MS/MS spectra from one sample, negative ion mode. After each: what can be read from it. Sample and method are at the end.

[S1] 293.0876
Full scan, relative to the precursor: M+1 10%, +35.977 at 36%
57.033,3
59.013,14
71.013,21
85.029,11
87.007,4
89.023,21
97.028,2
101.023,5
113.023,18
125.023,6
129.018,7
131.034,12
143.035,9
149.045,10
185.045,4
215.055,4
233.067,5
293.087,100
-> Ion formula probably C11H17O9-. This ion alone may not settle the call. tR 490 s.

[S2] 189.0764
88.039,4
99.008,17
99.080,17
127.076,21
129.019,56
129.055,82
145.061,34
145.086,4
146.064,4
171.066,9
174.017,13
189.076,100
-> Ion formula probably C8H13O5-. The spectrum may be mixed. tR 511 s.
Peak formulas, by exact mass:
127.076 = C7H11O2- (CH2O3 lost)
129.019 = C5H5O4- (C3H8O lost)
129.055 = C6H9O3- (C2H4O2 lost)
171.066 = C8H11O4- (H2O lost)
189.076 = precursor

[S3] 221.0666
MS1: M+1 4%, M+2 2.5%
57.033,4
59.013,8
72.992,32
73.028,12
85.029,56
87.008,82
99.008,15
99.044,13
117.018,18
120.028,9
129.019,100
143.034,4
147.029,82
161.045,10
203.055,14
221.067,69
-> Ion formula C8H13O7-; adduct and structure open. tR 515 s.

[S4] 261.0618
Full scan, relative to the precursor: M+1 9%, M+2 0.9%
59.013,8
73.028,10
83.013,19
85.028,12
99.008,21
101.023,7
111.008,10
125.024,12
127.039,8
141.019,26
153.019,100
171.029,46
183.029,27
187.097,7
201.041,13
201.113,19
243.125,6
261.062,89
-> Ion formula probably C10H13O8-. This spectrum alone may not be enough to confirm it. tR 515 s.
Peak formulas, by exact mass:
125.024 = C6H5O3-
141.019 = C6H5O4-
153.019 = C7H5O4-
171.029 = C7H7O5- (C3H6O3 lost)
183.029 = C8H7O5- (C2H6O3 lost)
201.041 = C8H9O6- (C2H4O2 lost)
261.062 = precursor

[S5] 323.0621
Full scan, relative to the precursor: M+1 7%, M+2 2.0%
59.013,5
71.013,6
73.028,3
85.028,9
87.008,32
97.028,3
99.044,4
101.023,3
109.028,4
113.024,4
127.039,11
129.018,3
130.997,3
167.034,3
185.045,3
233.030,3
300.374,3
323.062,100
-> Ion formula probably C11H15O11-. This spectrum alone may not be enough to confirm it. tR 524 s.

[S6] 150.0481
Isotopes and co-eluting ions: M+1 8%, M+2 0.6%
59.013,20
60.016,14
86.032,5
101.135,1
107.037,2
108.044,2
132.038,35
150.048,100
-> Neutral losses: H2O to 132.038, CH2O2 + H2O to 86.032. No formula scored well. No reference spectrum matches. tR 543 s.

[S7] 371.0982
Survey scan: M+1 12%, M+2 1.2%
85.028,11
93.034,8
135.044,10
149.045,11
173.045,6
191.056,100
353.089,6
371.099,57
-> Likely formula C16H20O10 ([M-H]-, ion C16H19O10-). tR 546 s.
Peak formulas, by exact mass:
135.044 = C8H7O2-
149.045 = C5H9O5-
173.045 = C7H9O5-
191.056 = C7H11O6-
353.089 = C16H17O9- (H2O lost)
371.099 = precursor
Structure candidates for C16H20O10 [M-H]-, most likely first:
O=C(CC(O)c1ccc(O)c(O)c1)OC1CC(O)(C(=O)O)CC(O)C1O: 25%
O=C(O)C(Cc1ccc(O)c(O)c1)OC1CC(O)(C(=O)O)CC(O)C1O: 3%
other: 72%

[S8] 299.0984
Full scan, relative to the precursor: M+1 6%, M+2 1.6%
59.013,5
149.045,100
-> Ion formula probably C10H19O10-. tR 549 s.
Peak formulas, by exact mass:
149.045 = C5H9O5-

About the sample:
Organism: Homo sapiens
Mass spectrometer: Thermo Q Exactive HF hybrid Orbitrap
Time: infancy
Clinical group: peanut allergic
Material: feces
Sample metadata: allergic infant: Allergic infant; chromatography: HILIC; SeQuant ZIC-pHILIC (150 x 2.1 mm,5um)
Study: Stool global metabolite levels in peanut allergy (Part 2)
